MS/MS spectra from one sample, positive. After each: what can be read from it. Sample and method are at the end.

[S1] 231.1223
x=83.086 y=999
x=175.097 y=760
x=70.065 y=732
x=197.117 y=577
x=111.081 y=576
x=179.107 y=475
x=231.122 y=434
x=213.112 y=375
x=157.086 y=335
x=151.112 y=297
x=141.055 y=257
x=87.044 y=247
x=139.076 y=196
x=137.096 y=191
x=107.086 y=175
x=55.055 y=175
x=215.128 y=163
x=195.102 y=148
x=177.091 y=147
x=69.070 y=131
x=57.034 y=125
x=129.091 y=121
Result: Precursor loses H2O to 213.112, 2 H2O to 195.102, 3 H2O to 177.091, C6H10O5 to 69.070. Fragments with one fitting formula: 107.086 C8H11+, 87.044 C4H7O2+, 83.086 C6H11+, 70.065 C4H8N+, 69.070 C5H9+, 57.034 C3H5O+, 55.055 C4H7+. Formula: undetermined. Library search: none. RT = 1.8 min

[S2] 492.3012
x=87.044 y=999 (C4H7O2+)
x=89.060 y=289 (C4H9O2+)
x=113.060 y=174 (C6H9O2+)
x=133.086 y=158 (C6H13O3+)
x=131.070 y=122 (C6H11O3+)
x=181.086 y=70 (C10H13O3+)
x=175.097 y=56 (C8H15O4+)
x=95.049 y=46 (C6H7O+)
x=88.048 y=42
x=117.091 y=41 (C6H13O2+)
x=73.029 y=40 (C3H5O2+)
x=157.086 y=40
x=177.112 y=40
x=73.065 y=34
Result: [M+NH4]+ of C20H42O12; a weak lead is OCCOCCOCCOCCOCCOOCCOCCOCCOCCOCCO or something close to it. Likely class: Organooxygen compounds. (p = 0.52). RT = 1.9 min.
Structure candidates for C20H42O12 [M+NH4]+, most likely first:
  OCCOCCOCCOCCOCCOOCCOCCOCCOCCOCCO, p=0.20
  something else, p=0.80

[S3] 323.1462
x=323.147 y=999 (C15H24NaO6+ (precursor))
x=121.101 y=115
x=167.107 y=84 (C10H15O2+ (C5H9NaO4 lost))
x=149.096 y=68 (C10H13O+ (C5H11NaO5 lost))
x=185.118 y=53 (C10H17O3+ (C5H7NaO3 lost))
x=139.112 y=47 (C9H15O+ (C6H9NaO5 lost))
x=305.135 y=43 (C15H22NaO5+ (H2O lost))
x=305.161 y=36
x=131.086 y=33 (C10H11+ (C5H13NaO6 lost))
x=107.086 y=30 (C8H11+)
x=195.102 y=29 (C11H15O3+ (C4H9NaO3 lost))
x=93.070 y=27 (C7H9+)
x=177.091 y=22 (C11H13O2+ (C4H11NaO4 lost))
x=99.044 y=21 (C5H7O2+)
x=125.096 y=19
x=81.070 y=18 (C6H9+)
x=123.081 y=18
x=71.049 y=17 (C4H7O+)
x=83.049 y=17 (C5H7O+)
x=95.049 y=16 (C6H7O+)
x=109.065 y=16 (C7H9O+)
x=119.086 y=14 (C9H11+)
Result: Ion C15H24NaO6+, likely [M+Na]+ of C15H24O6; structure open. (p = 0.81). RT = 1.9 min

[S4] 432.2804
x=89.060 y=999 (C4H9O2+ (piece *CCOCCO))
x=133.086 y=606 (C6H13O3+ (piece *CCOCCOCCO))
x=177.112 y=158 (C8H17O4+ (piece *CCOCCOCCOCCO))
x=415.254 y=111 (C18H39O10+ (NH3 lost))
x=87.044 y=49 (C4H7O2+)
x=90.063 y=39
x=134.089 y=38
Result: [M+NH4]+ of C18H38O10, probably Nonaethylene glycol, OCCOCCOCCOCCOCCOCCOCCOCCOCCO. Likely class: Organooxygen compounds. (p = 0.88). RT = 1.9 min.
Structure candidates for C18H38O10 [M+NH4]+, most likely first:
  Nonaethylene glycol, OCCOCCOCCOCCOCCOCCOCCOCCOCCO, p=0.88
  something else, p=0.12

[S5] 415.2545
x=89.060 y=999 (C4H9O2+ (piece *CCOCCO))
x=202.108 y=929
x=99.044 y=739 (C5H7O2+)
x=133.086 y=585 (C6H13O3+ (piece *CCOCCOCCO))
x=216.123 y=308
x=123.117 y=284 (C9H15+)
x=145.050 y=182 (C6H9O4+)
x=117.055 y=108 (C5H9O3+)
x=81.070 y=98 (C6H9+)
x=177.112 y=96 (C8H17O4+ (piece *CCOCCOCCOCCO))
x=73.029 y=81 (C3H5O2+)
x=87.044 y=79 (C4H7O2+)
x=115.039 y=79 (C5H7O3+)
x=159.066 y=73 (C7H11O4+)
x=102.091 y=55
x=84.081 y=52
x=249.112 y=45
x=140.068 y=43
x=90.063 y=34
x=123.081 y=33
x=167.070 y=33
x=161.081 y=32
Result: [M+H]+ of C18H38O10, probably Nonaethylene glycol, OCCOCCOCCOCCOCCOCCOCCOCCOCCO. (p = 0.75). RT = 1.9 min.
Structure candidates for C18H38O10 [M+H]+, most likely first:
  Nonaethylene glycol, OCCOCCOCCOCCOCCOCCOCCOCCOCCO, p=0.75
  something else, p=0.25

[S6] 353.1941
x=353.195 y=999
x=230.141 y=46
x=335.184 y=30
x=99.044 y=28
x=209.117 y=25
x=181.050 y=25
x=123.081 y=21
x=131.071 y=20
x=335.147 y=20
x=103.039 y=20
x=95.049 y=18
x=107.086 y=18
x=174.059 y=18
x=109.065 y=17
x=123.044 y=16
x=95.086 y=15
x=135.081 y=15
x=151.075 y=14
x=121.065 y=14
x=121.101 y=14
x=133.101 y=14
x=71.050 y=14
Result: Precursor loses H2O to 335.184. Fragments with one fitting formula: 133.101 C10H13+, 107.086 C8H11+, 103.039 C4H7O3+, 95.086 C7H11+, 71.050 C4H7O+. Formula: undetermined. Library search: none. RT = 1.9 min

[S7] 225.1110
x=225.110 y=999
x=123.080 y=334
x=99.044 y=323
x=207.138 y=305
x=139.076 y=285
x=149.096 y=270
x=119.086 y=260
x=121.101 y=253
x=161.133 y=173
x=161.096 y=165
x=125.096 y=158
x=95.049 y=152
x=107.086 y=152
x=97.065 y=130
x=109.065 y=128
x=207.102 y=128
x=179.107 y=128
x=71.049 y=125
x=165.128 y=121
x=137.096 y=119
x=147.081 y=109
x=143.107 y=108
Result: Precursor loses CH2O2 to 179.107, CH2O2 + H2O to 161.096. Fragments with one fitting formula: 119.086 C9H11+, 107.086 C8H11+. Formula: undetermined. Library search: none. RT = 1.9 min

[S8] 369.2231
x=369.226 y=999 (C18H34NaO6+ (precursor))
x=351.178 y=87
x=351.215 y=72 (C18H32NaO5+ (H2O lost))
x=83.049 y=28 (C5H7O+)
x=189.113 y=28 (C9H17O4+ (C9H17NaO2 lost))
x=87.044 y=27 (C4H7O2+)
x=99.044 y=25 (C5H7O2+)
x=125.096 y=23
x=89.060 y=23 (C4H9O2+)
x=95.049 y=21 (C6H7O+)
x=123.081 y=21
x=352.182 y=19
x=124.087 y=18
x=109.065 y=18 (C7H9O+)
x=111.081 y=17 (C7H11O+)
x=125.060 y=17 (C7H9O2+)
x=167.070 y=17 (C9H11O3+)
x=71.050 y=16 (C4H7O+)
x=101.060 y=16 (C5H9O2+)
x=352.218 y=16
x=181.050 y=16
x=69.034 y=16 (C4H5O+)
Result: Ion C18H34NaO6+, likely [M+Na]+ of C18H34O6; structure open. This scan alone may not settle the call. (p = 0.87). RT = 1.9 min.
Structure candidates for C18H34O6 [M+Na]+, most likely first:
  Phloionic acid, O=C(O)CCCCCCCC(O)C(O)CCCCCCCC(=O)O, p=0.11
  13-(2,3-dihydroxycyclopentyl)-6,7-dihydroxytridecanoic acid, O=C(O)CCCCC(O)C(O)CCCCCCC1CCC(O)C1O, p=0.03
  something else, p=0.86

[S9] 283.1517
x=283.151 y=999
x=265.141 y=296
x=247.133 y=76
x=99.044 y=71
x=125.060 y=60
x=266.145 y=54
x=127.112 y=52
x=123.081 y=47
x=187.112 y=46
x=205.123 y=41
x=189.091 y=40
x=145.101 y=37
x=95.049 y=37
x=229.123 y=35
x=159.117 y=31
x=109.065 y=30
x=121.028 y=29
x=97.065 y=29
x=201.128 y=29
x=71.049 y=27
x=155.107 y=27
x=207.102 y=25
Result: Precursor loses H2O to 265.141. Fragments with one fitting formula: 159.117 C12H15+, 145.101 C11H13+. Candidate ion formulas, none certain: C13H24NaO5+ (80% of fragment height). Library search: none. RT = 1.9 min

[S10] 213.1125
x=213.113 y=999 (C11H17O4+ (precursor))
x=83.086 y=514 (C6H11+ (C5H6O4 lost))
x=175.097 y=310 (C8H15O4+ (C3H2 lost))
x=111.080 y=298 (C7H11O+ (C4H6O3 lost))
x=157.086 y=188 (C8H13O3+ (C3H4O lost))
x=93.070 y=170 (C7H9+ (C4H8O4 lost))
x=95.086 y=162 (C7H11+ (C4H6O4 lost))
x=153.091 y=156 (C9H13O2+ (C2H4O2 lost))
x=195.092 y=136
x=167.070 y=116 (C9H11O3+ (C2H6O lost))
x=155.107 y=112 (C9H15O2+ (C2H2O2 lost))
x=99.044 y=111 (C5H7O2+ (C6H10O2 lost))
x=137.096 y=92 (C9H13O+ (C2H4O3 lost))
x=55.055 y=91 (C4H7+ (C7H10O4 lost))
x=135.117 y=89 (C10H15+ (CH2O4 lost))
x=177.128 y=80
x=121.065 y=80 (C8H9O+ (C3H8O3 lost))
x=107.086 y=76 (C8H11+ (C3H6O4 lost))
x=139.076 y=75 (C8H11O2+ (C3H6O2 lost))
x=159.117 y=74
x=119.086 y=68 (C9H11+ (C2H6O4 lost))
x=79.054 y=66 (C6H7+ (C5H10O4 lost))
Result: Ion C11H17O4+, likely [M+H]+ of C11H16O4; structure open. (p = 0.78). RT = 1.9 min.
Structure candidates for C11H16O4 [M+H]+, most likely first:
  8-oxo-8-prop-2-ynoxyoctanoic acid, C#CCOC(=O)CCCCCCC(=O)O, p=0.24
  something else, p=0.76

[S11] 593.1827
x=593.185 y=999 (C26H34NaO14+ (precursor))
x=137.060 y=531 (C8H9O2+)
x=189.052 y=344 (C9H10NaO3+)
x=250.081 y=271 (C11H15NaO5+•)
x=251.089 y=261 (C11H16NaO5+)
x=307.115 y=110 (C14H20NaO6+)
x=309.130 y=99 (C14H22NaO6+)
x=170.081 y=85
x=365.085 y=82
x=123.044 y=67 (C7H7O2+)
x=307.150 y=64 (C24H19+)
x=181.050 y=43 (C9H9O4+)
x=140.068 y=40
x=309.166 y=38
x=87.044 y=33 (C4H7O2+)
x=89.060 y=33 (C4H9O2+)
x=293.135 y=33 (C14H22NaO5+)
x=165.055 y=31 (C9H9O3+)
x=167.070 y=31 (C9H11O3+)
x=295.116 y=30
x=308.120 y=29
x=234.087 y=27
Result: Ion C26H34NaO14+, likely [M+Na]+ of C26H34O14; structure open. (p = 0.89). RT = 1.9 min

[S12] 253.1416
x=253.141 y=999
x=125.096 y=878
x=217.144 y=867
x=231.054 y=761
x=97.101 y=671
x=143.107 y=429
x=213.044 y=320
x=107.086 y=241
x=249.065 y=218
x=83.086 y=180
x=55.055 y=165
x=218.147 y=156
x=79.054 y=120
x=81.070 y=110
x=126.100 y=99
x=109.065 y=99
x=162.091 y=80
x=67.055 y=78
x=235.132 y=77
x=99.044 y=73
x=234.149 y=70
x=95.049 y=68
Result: Fragments with one fitting formula: 107.086 C8H11+, 97.101 C7H13+, 83.086 C6H11+, 81.070 C6H9+, 67.055 C5H7+, 55.055 C4H7+. Formula: undetermined. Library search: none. RT = 1.9 min

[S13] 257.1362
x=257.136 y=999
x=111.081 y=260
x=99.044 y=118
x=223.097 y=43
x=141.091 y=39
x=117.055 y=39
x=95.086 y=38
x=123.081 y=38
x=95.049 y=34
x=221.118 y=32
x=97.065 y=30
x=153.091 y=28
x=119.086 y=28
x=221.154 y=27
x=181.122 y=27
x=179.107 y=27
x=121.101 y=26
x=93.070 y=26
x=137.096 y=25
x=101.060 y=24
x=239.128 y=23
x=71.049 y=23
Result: Fragments with one fitting formula: 119.086 C9H11+, 117.055 C5H9O3+, 95.086 C7H11+, 93.070 C7H9+. Formula: undetermined. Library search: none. RT = 1.9 min

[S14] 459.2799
x=89.060 y=999 (C4H9O2+ (piece *CCOCCO))
x=99.044 y=542 (C5H7O2+)
x=133.086 y=539 (C6H13O3+ (piece *CCOCCOCCO))
x=177.112 y=116 (C8H17O4+ (piece *CCOCCOCCOCCO))
x=87.044 y=103 (C4H7O2+)
x=117.055 y=63 (C5H9O3+)
x=73.029 y=54 (C3H5O2+)
x=140.068 y=53
x=161.081 y=49 (C7H13O4+)
x=447.347 y=38
x=225.111 y=36
x=134.089 y=34
x=90.063 y=33
x=95.049 y=32
Result: [M+H]+ of C20H42O11, probably decaethylene glycol, OCCOCCOCCOCCOCCOCCOCCOCCOCCOCCO. Likely class: Organooxygen compounds. (p = 0.75). RT = 1.9 min.
Structure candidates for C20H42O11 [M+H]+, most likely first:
  decaethylene glycol, OCCOCCOCCOCCOCCOCCOCCOCCOCCOCCO, p=0.75
  something else, p=0.25

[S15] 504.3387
x=131.049 y=999 (C9H7O+)
x=181.050 y=610 (C9H9O4+)
x=89.060 y=368 (C4H9O2+)
x=163.076 y=365 (C10H11O2+)
x=133.086 y=324 (C6H13O3+)
x=267.156 y=164
x=103.039 y=128 (C4H7O3+)
x=167.070 y=108 (C9H11O3+)
x=177.112 y=100 (C8H17O4+)
x=103.054 y=94 (C8H7+)
x=87.044 y=78 (C4H7O2+)
x=73.029 y=70 (C3H5O2+)
x=353.138 y=66
x=151.039 y=63 (C8H7O3+)
x=277.105 y=50
x=249.112 y=47 (C14H17O4+)
x=85.029 y=46 (C4H5O2+)
x=447.346 y=45
x=140.068 y=41
Result: Ion C22H50NO11+, likely [M+NH4]+ of C22H46O11; structure open. Likely class: Organooxygen compounds. (p = 0.81). RT = 1.9 min.
Structure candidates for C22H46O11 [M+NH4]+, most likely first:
  CCOCCOCCOCCOCCOCCOCCOCCOCCOCCOCCO, p=0.09
  OCCOCCOCCOCCOCCCCOCCOCCOCCOCCOCCO, p=0.06
  something else, p=0.85

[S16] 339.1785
x=339.179 y=999 (C18H27O6+ (precursor))
x=85.065 y=237 (C5H9O+)
x=99.044 y=78 (C5H7O2+)
x=321.169 y=65 (C18H25O5+ (H2O lost))
x=95.049 y=55 (C6H7O+)
x=109.065 y=54 (C7H9O+)
x=123.081 y=53
x=207.102 y=44 (C12H15O3+ (C6H12O3 lost))
x=83.049 y=44 (C5H7O+)
x=111.081 y=37 (C7H11O+)
x=97.029 y=35 (C5H5O2+)
x=149.096 y=34 (C10H13O+ (C8H14O5 lost))
x=249.147 y=34
x=135.080 y=33
x=93.070 y=32 (C7H9+)
x=125.096 y=32
x=165.091 y=32 (C10H13O2+ (C8H14O4 lost))
x=125.060 y=31 (C7H9O2+)
x=127.076 y=31 (C7H11O2+)
x=303.158 y=30 (C18H23O4+ (2 H2O lost))
x=81.070 y=30 (C6H9+)
x=95.086 y=30 (C7H11+)
Result: Ion formula probably C18H27O6+. This scan alone may not settle the call. (p = 0.78). RT = 2.0 min

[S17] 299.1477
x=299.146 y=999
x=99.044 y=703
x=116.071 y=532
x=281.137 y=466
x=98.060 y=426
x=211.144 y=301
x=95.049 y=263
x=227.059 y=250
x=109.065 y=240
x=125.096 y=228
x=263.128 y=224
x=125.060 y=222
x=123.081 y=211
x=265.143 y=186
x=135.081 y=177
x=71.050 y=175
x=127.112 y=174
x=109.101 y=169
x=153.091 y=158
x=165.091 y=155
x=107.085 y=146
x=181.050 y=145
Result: Precursor loses H2O to 281.137, 2 H2O to 263.128, C6H10O4 to 153.091. Fragments with one fitting formula: 116.071 C5H10NO2+, 109.101 C8H13+, 107.085 C8H11+, 71.050 C4H7O+. Formula: undetermined. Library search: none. RT = 2.0 min

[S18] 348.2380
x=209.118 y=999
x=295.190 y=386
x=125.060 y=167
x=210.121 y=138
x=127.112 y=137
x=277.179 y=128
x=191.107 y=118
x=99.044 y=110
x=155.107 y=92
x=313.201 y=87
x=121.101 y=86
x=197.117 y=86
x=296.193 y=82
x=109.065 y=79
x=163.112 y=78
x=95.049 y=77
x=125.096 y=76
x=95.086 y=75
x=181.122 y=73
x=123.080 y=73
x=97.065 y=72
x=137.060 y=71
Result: Ion C17H34NO6+, likely [M+NH4]+ of C17H30O6; structure open. Some main peaks are unassigned, so the spectrum may be mixed. RT = 2.0 min

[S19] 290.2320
x=209.154 y=999 (C13H21O2+ (C2H11NO2 lost))
x=123.081 y=416
x=99.044 y=368 (C5H7O2+ (C10H25NO2 lost))
x=227.164 y=315 (C13H23O3+ (C2H9NO lost))
x=127.112 y=265 (C8H15O+ (C7H17NO3 lost))
x=141.091 y=265 (C8H13O2+ (C7H19NO2 lost))
x=255.123 y=250
x=151.112 y=217 (C10H15O+ (C5H17NO3 lost))
x=71.049 y=217 (C4H7O+)
x=133.101 y=216 (C10H13+ (C5H19NO4 lost))
x=109.101 y=214 (C8H13+ (C7H19NO4 lost))
x=237.112 y=208
x=191.143 y=205 (C13H19O+ (C2H13NO3 lost))
x=85.040 y=201
x=125.096 y=199
x=107.086 y=198 (C8H11+ (C7H21NO4 lost))
x=153.092 y=185 (C9H13O2+ (C6H19NO2 lost))
x=109.065 y=176 (C7H9O+ (C8H23NO3 lost))
x=135.081 y=169
x=111.081 y=168 (C7H11O+ (C8H21NO3 lost))
x=127.076 y=155 (C7H11O2+ (C8H21NO2 lost))
x=97.065 y=152 (C6H9O+ (C9H23NO3 lost))
Result: Ion C15H32NO4+, likely [M+NH4]+ of C15H28O4; structure open. (p = 0.81). RT = 2.0 min

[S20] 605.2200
x=605.221 y=999 (C28H38NaO13+ (precursor))
x=181.050 y=456 (C9H9O4+)
x=179.070 y=326 (C10H11O3+)
x=140.068 y=251
x=151.039 y=211 (C8H7O3+)
x=137.060 y=162 (C8H9O2+)
x=161.060 y=83 (C10H9O2+)
x=321.133 y=81
x=221.080 y=75
x=167.071 y=66 (C9H11O3+)
x=125.060 y=65 (C7H9O2+)
x=89.060 y=61 (C4H9O2+)
x=273.112 y=60 (C16H17O4+)
x=351.181 y=60 (C19H27O6+)
x=203.070 y=56 (C12H11O3+)
x=307.151 y=55 (C15H24NaO5+)
x=305.135 y=54 (C15H22NaO5+)
x=255.086 y=54 (C12H15O6+)
x=323.147 y=50
x=291.120 y=46 (C14H20NaO5+)
x=307.113 y=46 (C23H15O+)
x=182.054 y=45
Result: [M+Na]+ of C28H38O13; a weak lead is Lyoniresinol 9'-glucoside, COc1cc(C2c3c(cc(OC)c(O)c3OC)CC(CO)C2COC2OC(CO)C(O)C(O)C2O)cc(OC)c1O or something close to it. (p = 0.50). RT = 2.0 min.
Structure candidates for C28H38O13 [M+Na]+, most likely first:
  Lyoniresinol 9'-glucoside, COc1cc(C2c3c(cc(OC)c(O)c3OC)CC(CO)C2COC2OC(CO)C(O)C(O)C2O)cc(OC)c1O, p=0.49
  COc1cc(C2c3c(cc(OC)c(O)c3OC)CC(CO)C2C2(OC)OC(CO)C(O)C(O)C2O)cc(OC)c1O, p=0.11
  Lyoniresinol 9-glucoside, COc1cc(C2c3c(cc(OC)c(O)c3OC)CC(COC3OC(CO)C(O)C(O)C3O)C2CO)cc(OC)c1O, p=0.07
  something else, p=0.33

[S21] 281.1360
x=281.135 y=999 (C13H22NaO5+ (precursor))
x=127.112 y=129 (C8H15O+ (C5H7NaO4 lost))
x=99.044 y=93 (C5H7O2+ (C8H15NaO3 lost))
x=177.091 y=91 (C11H13O2+ (C2H9NaO3 lost))
x=263.126 y=88 (C13H20NaO4+ (H2O lost))
x=71.049 y=82 (C4H7O+)
x=135.081 y=71
x=155.107 y=70 (C9H15O2+ (C4H7NaO3 lost))
x=109.065 y=65 (C7H9O+ (C6H13NaO4 lost))
x=159.081 y=56 (C11H11O+ (C2H11NaO4 lost))
x=263.164 y=54
x=95.049 y=53 (C6H7O+ (C7H15NaO4 lost))
x=245.156 y=50
x=175.112 y=49 (C12H15O+ (CH7NaO4 lost))
x=123.080 y=46
x=195.102 y=46 (C11H15O3+ (C2H7NaO2 lost))
x=81.070 y=45 (C6H9+)
x=133.101 y=44 (C10H13+ (C3H9NaO5 lost))
x=109.101 y=43 (C8H13+ (C5H9NaO5 lost))
x=107.086 y=40 (C8H11+ (C5H11NaO5 lost))
x=149.096 y=38 (C10H13O+ (C3H9NaO4 lost))
x=151.112 y=38 (C10H15O+ (C3H7NaO4 lost))
Result: Ion C13H22NaO5+, likely [M+Na]+ of C13H22O5; structure open. (p = 0.77). RT = 2.0 min

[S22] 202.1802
x=143.107 y=999 (C8H15O2+ (C3H9N lost))
x=167.107 y=838
x=149.096 y=299
x=107.086 y=257 (C8H11+ (C3H13NO2 lost))
x=137.060 y=156
x=202.180 y=155 (C11H24NO2+ (precursor))
x=109.065 y=147 (C7H9O+ (C4H15NO lost))
x=121.101 y=120
x=168.110 y=110
x=185.117 y=104
x=144.110 y=94
x=137.096 y=55
x=119.086 y=52
x=81.070 y=45 (C6H9+ (C5H15NO2 lost))
x=139.112 y=40 (C9H15O+ (C2H9NO lost))
x=95.086 y=40 (C7H11+ (C4H13NO2 lost))
x=150.100 y=33
x=93.070 y=32
Result: [M]+ of C11H24NO2; best candidate, uncertain: Hexanoylcholine, CCCCCC(=O)OCC[N+](C)(C)C. Likely class: Organonitrogen compounds. (p = 0.70). RT = 2.0 min.
Structure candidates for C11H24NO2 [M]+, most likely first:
  Hexanoylcholine, CCCCCC(=O)OCC[N+](C)(C)C, p=0.70
  something else, p=0.30

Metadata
Source: Homo sapiens
Mass spectrometer: Q Exactive
Run details: time: day 6; extract: ethanol-water (9:1); material: oral cavity swab; method: C18 reverse phase, positive ESI, Q Exactive
Accession: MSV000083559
